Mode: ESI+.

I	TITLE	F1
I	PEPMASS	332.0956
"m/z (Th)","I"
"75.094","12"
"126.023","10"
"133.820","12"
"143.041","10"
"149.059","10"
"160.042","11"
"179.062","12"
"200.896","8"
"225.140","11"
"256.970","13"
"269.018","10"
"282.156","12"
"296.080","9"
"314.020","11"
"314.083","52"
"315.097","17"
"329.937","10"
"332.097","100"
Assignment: The ion is C11H19NNaO9+. A better scan would help confirm this. Retention time: 606 s.

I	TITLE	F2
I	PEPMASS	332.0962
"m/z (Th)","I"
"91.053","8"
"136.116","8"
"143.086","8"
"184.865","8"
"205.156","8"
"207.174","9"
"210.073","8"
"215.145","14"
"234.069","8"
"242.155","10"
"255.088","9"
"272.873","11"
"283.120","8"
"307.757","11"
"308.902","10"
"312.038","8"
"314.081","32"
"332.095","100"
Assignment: The ion is C11H19NNaO9+. A better scan would help confirm this. Retention time: 609 s.

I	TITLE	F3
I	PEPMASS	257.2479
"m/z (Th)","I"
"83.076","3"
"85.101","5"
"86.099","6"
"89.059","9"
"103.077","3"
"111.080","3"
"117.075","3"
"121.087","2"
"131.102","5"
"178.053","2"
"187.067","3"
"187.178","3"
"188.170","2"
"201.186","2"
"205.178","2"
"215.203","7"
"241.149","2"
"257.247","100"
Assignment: Best ion formula, uncertain: C16H33O2+. Retention time: 613 s.

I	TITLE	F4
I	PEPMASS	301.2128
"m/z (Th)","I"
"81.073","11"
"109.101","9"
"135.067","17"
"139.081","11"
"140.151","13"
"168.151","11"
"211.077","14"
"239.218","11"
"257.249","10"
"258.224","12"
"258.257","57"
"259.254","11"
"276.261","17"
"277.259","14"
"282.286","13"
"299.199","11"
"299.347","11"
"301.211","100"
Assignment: The ion is C18H30NaO2+. Another ion of the same compound would help confirm this. Some main peaks are unassigned, so the spectrum may be mixed. Retention time: 615 s.

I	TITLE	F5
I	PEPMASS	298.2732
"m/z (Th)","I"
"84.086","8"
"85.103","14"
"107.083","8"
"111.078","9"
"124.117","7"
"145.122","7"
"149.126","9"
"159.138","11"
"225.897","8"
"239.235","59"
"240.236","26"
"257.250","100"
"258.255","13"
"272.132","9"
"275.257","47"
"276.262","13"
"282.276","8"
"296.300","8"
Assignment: Best ion formula, uncertain: C18H36NO2+. (p = 0.89). Retention time: 615 s.
Peaks:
- 85.103 C6H13+
- 145.122 C8H17O2+
- 159.138 C9H19O2+
- 239.235 C16H31O+ (C2H5NO lost)
- 257.250 C16H33O2+ (C2H3N lost)

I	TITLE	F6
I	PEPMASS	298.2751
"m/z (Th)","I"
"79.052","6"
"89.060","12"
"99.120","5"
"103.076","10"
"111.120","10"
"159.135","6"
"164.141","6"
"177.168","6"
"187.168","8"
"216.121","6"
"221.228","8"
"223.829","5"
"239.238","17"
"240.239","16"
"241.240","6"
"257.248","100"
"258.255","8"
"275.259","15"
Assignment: Best ion formula, uncertain: C18H36NO2+. (p = 0.87). Retention time: 616 s.
Peaks:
- 103.076 C5H11O2+
- 187.168 C11H23O2+
- 221.228 C16H29+ (C2H7NO2 lost)
- 239.238 C16H31O+ (C2H5NO lost)
- 257.248 C16H33O2+ (C2H3N lost)

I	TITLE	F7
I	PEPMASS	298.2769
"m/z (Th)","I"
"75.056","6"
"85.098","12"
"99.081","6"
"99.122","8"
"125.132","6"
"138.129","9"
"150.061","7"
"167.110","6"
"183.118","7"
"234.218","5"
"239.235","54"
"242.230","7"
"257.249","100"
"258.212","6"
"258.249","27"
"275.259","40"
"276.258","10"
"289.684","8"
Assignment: Best ion formula, uncertain: C18H36NO2+. A better scan would help confirm this. (p = 0.85). Retention time: 617 s.
Peaks:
- 99.081 C6H11O+
- 125.132 C9H17+
- 138.129 C9H16N+
- 239.235 C16H31O+ (C2H5NO lost)
- 257.249 C16H33O2+ (C2H3N lost)

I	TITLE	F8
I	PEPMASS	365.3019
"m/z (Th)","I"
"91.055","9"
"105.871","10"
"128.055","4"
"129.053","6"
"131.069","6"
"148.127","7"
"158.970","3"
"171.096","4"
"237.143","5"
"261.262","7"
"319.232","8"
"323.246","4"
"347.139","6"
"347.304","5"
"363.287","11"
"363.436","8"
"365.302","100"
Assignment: Best ion formula, uncertain: C21H42NaO3+. A better scan would help confirm this. Retention time: 617 s.

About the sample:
Source: Mus musculus
Acquired on: maXis
Study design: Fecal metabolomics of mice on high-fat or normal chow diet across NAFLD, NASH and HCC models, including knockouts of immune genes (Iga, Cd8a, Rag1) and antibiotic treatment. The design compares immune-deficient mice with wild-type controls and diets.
Sample: time: 11 months; treatment: high-fat diet; method: reverse phase C18, ESI positive, maXis Impact HD; antibiotics: ampicillin, vancomycin, neomycin, metronidazole; material: feces; extract: ethanol-water (9:1); strain: C57Bl/6; health: NASH, obesity, HCC,CD8KO, ABX; genotype: Cd8a knockout
Title: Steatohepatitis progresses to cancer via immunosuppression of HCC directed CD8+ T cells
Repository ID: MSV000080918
